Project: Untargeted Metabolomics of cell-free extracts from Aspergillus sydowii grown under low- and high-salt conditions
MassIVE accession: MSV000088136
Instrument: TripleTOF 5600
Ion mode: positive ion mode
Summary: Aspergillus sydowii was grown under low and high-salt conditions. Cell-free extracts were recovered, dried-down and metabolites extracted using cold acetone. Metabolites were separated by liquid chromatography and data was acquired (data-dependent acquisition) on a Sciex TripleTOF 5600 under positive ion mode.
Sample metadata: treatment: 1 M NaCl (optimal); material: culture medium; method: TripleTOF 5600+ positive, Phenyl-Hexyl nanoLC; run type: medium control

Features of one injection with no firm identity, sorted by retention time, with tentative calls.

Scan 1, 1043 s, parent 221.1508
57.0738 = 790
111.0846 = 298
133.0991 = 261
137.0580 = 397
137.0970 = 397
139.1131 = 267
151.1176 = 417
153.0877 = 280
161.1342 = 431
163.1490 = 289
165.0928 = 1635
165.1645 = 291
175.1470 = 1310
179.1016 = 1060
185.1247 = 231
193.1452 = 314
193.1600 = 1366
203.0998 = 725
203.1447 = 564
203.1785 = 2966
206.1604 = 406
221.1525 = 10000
Ion formula probably C14H21O2+. A better scan would help confirm this.

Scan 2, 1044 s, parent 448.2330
119.0872 = 5811 C9H11+
133.0648 = 10000 C9H9O+
134.0705 = 4661
135.0807 = 3381 C9H11O+
151.0776 = 3730 C9H11O2+
219.1684 = 1375
220.1752 = 3032
229.1606 = 3750 C16H21O+
230.1642 = 2537
267.1360 = 2227
279.1296 = 4448
280.1226 = 2280 C14H18NO5+
281.1293 = 1246
297.1422 = 1708
298.1451 = 2566 C18H20NO3+
337.2602 = 2615
343.0136 = 1376
344.0204 = 2527
413.1934 = 5034 C24H29O6+
430.2693 = 1798
431.2080 = 5273 C24H31O7+
432.0799 = 1416
Ion formula probably C24H34NO7+. Estimated probability 0.59.

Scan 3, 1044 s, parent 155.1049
57.0371 = 380
59.0554 = 298
67.0570 = 4900
71.0527 = 653
81.0692 = 558 C6H9+
81.0754 = 279
83.0846 = 706 C6H11+
85.0737 = 214
95.0854 = 604 C7H11+
109.0259 = 1021
109.1023 = 10000 C8H13+
111.0795 = 571 C7H11O+
113.9354 = 331
113.9475 = 165
113.9619 = 331
119.0798 = 169
119.0893 = 845
127.1123 = 262
137.0961 = 1088 C9H13O+
155.1086 = 6035 C9H15O2+ (precursor)
Ion formula probably C9H15O2+. A better scan would help confirm this. Estimated probability 0.72.

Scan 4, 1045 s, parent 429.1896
105.0735 = 137
133.0644 = 10000 C9H9O+
237.1105 = 959 C13H17O4+
237.1230 = 137
265.1311 = 1014 C11H21O7+
279.1179 = 892 C22H15+
279.1360 = 743 C19H19O2+
293.1711 = 1599
293.1867 = 533
329.2522 = 1937
341.0070 = 657
353.2390 = 1003
383.1654 = 174
383.2344 = 1394
383.2704 = 174
388.1651 = 175
388.1837 = 701
411.2184 = 902
411.2363 = 541
411.2564 = 1985
429.1926 = 1383 C24H29O7+ (precursor)
Ion formula probably C24H29O7+. Another ion of the same compound would help confirm this. Estimated probability 0.73.

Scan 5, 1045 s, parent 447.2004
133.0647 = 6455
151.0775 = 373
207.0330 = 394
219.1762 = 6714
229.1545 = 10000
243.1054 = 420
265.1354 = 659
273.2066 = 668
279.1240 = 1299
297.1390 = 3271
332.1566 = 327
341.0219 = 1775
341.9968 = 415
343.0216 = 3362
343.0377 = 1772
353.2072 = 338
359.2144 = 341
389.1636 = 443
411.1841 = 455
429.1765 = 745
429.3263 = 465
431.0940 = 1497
Ion formula probably C24H31O8+. A better scan would help confirm this.

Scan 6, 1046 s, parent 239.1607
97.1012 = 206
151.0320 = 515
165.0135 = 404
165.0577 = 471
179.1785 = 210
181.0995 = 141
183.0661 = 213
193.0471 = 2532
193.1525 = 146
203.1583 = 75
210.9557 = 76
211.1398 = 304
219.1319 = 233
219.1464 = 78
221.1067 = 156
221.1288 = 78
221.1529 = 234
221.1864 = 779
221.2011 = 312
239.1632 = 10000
The ion is C12H24NaO3+. Another ion of the same compound would help confirm this.

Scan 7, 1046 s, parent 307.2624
109.0991 = 469
123.1185 = 498 C9H15+
135.1180 = 970 C10H15+
137.1325 = 499 C10H17+
153.1260 = 927
159.1188 = 808 C12H15+
163.1125 = 792 C11H15O+
163.1488 = 762 C12H19+
173.1335 = 619
175.1495 = 906 C13H19+
181.1227 = 720 C11H17O2+
207.1788 = 431
215.1796 = 1124
217.1427 = 2109
219.1563 = 2893
219.2143 = 729 C16H27+
265.2006 = 1080
271.2364 = 2074
277.2524 = 1060 C19H33O+
289.1762 = 436
289.2572 = 5889 C20H33O+
307.2630 = 10000 C20H35O2+ (precursor)
Ion formula probably C20H35O2+. Estimated probability 0.61.

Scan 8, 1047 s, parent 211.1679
83.0869 = 426 C6H11+
95.0893 = 797
109.1011 = 1463 C8H13+
119.0886 = 509
131.0870 = 534 C10H11+
133.1010 = 3635 C10H13+
135.1154 = 1900
136.0403 = 1089
149.0949 = 855 C10H13O+
151.1502 = 861 C11H19+
165.0478 = 900
165.0691 = 4047
165.1747 = 900
175.1078 = 1390
175.1476 = 10000 C13H19+
180.0956 = 940
193.0678 = 973
193.0845 = 1297
193.1183 = 649
193.1310 = 3243
193.1520 = 1298
193.1612 = 5012 C13H21O+
Ion formula probably C13H23O2+. A better scan would help confirm this. Estimated probability 0.80.
Possible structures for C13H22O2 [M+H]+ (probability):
  11% 2-[(6S)-6-methyloctyl]-2H-uran-5-one, CCC(C)CCCCCC1C=CC(=O)O1
  4% 5-methyl-4-[(Z)-oct-1-enyl]oxolan-2-one, CCCCCCC=CC1CC(=O)OC1C
  3% 2-nonyl-2H-furan-5-one, CCCCCCCCCC1C=CC(=O)O1
  82% other

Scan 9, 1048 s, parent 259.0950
105.0348 = 427 C7H5O+
147.1247 = 244
163.0404 = 312
171.0856 = 225
171.1059 = 225
171.1175 = 188
171.1729 = 470
173.0629 = 529
175.1085 = 323
185.1199 = 547
189.1300 = 1461
199.0747 = 243
199.1514 = 486
213.0948 = 2054
213.1292 = 294
217.0839 = 1058
231.1155 = 568
241.0519 = 178
241.0882 = 10000 C15H13O3+
241.1483 = 245
241.1880 = 379
259.0973 = 3191 C15H15O4+ (precursor)
C15H15O4+; most likely C15H14O4 as [M+H]+. No structure assigned. Estimated probability 0.82.

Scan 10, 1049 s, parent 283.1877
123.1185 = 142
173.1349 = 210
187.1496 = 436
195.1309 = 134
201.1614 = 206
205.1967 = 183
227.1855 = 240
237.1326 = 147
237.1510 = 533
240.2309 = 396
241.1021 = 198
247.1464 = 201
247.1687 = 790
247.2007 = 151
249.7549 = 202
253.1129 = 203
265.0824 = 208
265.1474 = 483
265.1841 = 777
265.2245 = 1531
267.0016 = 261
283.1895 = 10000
The ion is C14H28NaO4+. Another ion of the same compound would help confirm this.

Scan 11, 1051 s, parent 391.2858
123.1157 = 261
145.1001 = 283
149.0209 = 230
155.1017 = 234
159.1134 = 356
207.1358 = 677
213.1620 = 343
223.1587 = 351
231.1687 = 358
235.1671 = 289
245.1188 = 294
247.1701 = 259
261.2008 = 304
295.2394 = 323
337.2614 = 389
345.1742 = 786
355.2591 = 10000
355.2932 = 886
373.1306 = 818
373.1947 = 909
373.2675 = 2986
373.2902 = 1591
The ion is C24H39O4+.

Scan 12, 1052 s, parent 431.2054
105.0778 = 370
115.0484 = 387
117.0722 = 3432 C9H9+
119.0865 = 10000 C9H11+
129.0519 = 410
133.0675 = 1385
135.0827 = 6269 C9H11O+
149.0591 = 551 C9H9O2+
151.0798 = 749
180.0968 = 485
209.0627 = 392
223.1492 = 1483 C17H19+
251.1488 = 1030 C11H23O6+
267.1364 = 590 C18H19O2+
295.2157 = 621
343.0361 = 669
353.2206 = 679
385.1481 = 531
395.0808 = 718
395.1944 = 538
413.2766 = 2386
431.2080 = 2924 C24H31O7+ (precursor)
Ion formula probably C24H31O7+. Estimated probability 0.63.

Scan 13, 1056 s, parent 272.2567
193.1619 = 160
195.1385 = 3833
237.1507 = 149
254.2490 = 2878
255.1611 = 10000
Ion formula probably C16H34NO2+. Much of the strong signal is not assigned to this ion.

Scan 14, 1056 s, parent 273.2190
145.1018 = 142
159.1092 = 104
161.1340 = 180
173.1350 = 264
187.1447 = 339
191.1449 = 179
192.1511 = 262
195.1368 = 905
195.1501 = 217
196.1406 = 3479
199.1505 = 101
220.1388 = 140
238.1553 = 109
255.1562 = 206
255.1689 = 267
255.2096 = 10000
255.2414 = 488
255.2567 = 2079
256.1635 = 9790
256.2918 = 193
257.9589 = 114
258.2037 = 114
The ion is C19H29O+.

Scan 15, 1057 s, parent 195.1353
67.0571 = 1073
79.0546 = 931 C6H7+
81.0726 = 1222
83.0499 = 670 C5H7O+
93.0710 = 1611 C7H9+
95.0904 = 819
107.0862 = 761 C8H11+
109.1033 = 1042 C8H13+
121.0663 = 1444 C8H9O+
121.1005 = 1156 C9H13+
131.0825 = 950
133.1012 = 3483 C10H13+
135.1190 = 4283 C10H15+
139.0818 = 743
149.0228 = 2115
149.1333 = 10000 C11H17+
153.0540 = 650
159.1163 = 8091 C12H15+
167.0669 = 679
177.0861 = 832
177.1257 = 6788
177.1715 = 1048
Ion formula probably C12H19O2+. A better scan would help confirm this. Estimated probability 0.65.

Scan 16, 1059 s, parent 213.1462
67.0579 = 610
81.0712 = 638 C6H9+
93.0710 = 668 C7H9+
95.0885 = 305
97.0639 = 308
107.0852 = 341
111.0860 = 439
117.0723 = 225
121.0983 = 172
121.1058 = 550
125.0951 = 349
131.0867 = 676 C10H11+
133.1048 = 759
135.1166 = 1182 C10H15+
137.0986 = 183
139.0777 = 246
149.1345 = 5234 C11H17+
159.1193 = 2399 C12H15+
177.1307 = 2205
177.1566 = 374
195.0824 = 364
195.1393 = 10000 C12H19O2+
C12H21O3+; most likely C12H20O3 as [M+H]+. No structure assigned. Estimated probability 0.77.

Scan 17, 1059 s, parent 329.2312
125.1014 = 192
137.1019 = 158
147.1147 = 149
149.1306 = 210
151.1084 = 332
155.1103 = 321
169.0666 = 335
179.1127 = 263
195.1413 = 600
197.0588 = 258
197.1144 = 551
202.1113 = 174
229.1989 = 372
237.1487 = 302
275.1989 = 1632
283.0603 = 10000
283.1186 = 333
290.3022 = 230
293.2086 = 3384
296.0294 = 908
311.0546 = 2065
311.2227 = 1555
Ion formula probably C18H33O5+. A better scan would help confirm this. Much of the strong signal is not assigned to this ion.

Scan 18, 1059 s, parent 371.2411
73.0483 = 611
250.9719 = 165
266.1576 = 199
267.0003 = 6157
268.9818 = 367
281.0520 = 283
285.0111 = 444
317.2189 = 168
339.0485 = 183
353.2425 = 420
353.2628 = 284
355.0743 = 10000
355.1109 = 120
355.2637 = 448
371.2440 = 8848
Likely siloxane background ion. Estimated probability 0.95.

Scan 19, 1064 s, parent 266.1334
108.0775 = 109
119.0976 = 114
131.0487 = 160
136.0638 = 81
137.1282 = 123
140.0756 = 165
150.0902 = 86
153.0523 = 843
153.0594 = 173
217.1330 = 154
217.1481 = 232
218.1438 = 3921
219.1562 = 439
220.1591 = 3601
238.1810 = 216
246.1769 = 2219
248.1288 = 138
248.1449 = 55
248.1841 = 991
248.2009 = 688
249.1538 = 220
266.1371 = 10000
Ion formula probably C12H21NNaO4+. Another ion of the same compound would help confirm this.

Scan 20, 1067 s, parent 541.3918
57.0365 = 840
59.0511 = 8257 C3H7O+
86.0986 = 727
99.0807 = 1434 C6H11O+
101.0933 = 472
115.0799 = 336
117.0895 = 10000
175.1323 = 7378 C9H19O3+
214.2513 = 3599
233.1769 = 4761 C12H25O4+
290.2927 = 267
301.1677 = 1087
367.2588 = 300
367.2845 = 600
417.2401 = 1120
425.2528 = 646
505.2792 = 1409
[M+H]+ of C27H56O10, probably PPG (9), CC(O)COC(C)COC(C)COC(C)COC(C)COC(C)COC(C)COC(C)COC(C)CO. Class: Organooxygen compounds. Estimated probability 0.89.
Possible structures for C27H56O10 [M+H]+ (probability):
  89% PPG (9), CC(O)COC(C)COC(C)COC(C)COC(C)COC(C)COC(C)COC(C)COC(C)CO
  11% other

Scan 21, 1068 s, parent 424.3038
214.2622 = 310
250.1836 = 102
317.2322 = 115
321.1088 = 232
335.2316 = 772
335.2521 = 237
353.2498 = 3108 C24H33O2+
364.2863 = 123
365.1270 = 247
370.0758 = 187
371.2615 = 10000 C24H35O3+
371.3017 = 193
377.8062 = 126
378.1723 = 377
378.3047 = 362
378.3287 = 189
388.2098 = 573
389.2693 = 947 C24H37O4+
389.2989 = 191
406.2380 = 195
424.3100 = 3616 C24H42NO5+ (precursor)
[M+NH4]+ of C24H38O5; best candidate, uncertain: 3-Dehydrocholic acid, CC(CCC(=O)O)C1CCC2C3C(O)CC4CC(=O)CCC4(C)C3CC(O)C12C. Estimated probability 0.66.
Possible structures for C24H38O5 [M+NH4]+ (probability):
  66% 3-Dehydrocholic acid, CC(CCC(=O)O)C1CCC2C3C(O)CC4CC(=O)CCC4(C)C3CC(O)C12C
  34% other

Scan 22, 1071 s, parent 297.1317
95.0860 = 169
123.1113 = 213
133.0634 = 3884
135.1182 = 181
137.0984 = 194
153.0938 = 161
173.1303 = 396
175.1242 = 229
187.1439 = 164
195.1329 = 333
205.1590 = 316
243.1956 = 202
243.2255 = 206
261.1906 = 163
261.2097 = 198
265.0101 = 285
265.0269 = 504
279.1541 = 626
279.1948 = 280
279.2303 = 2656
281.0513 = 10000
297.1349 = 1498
Likely siloxane background ion. Estimated probability 0.95.
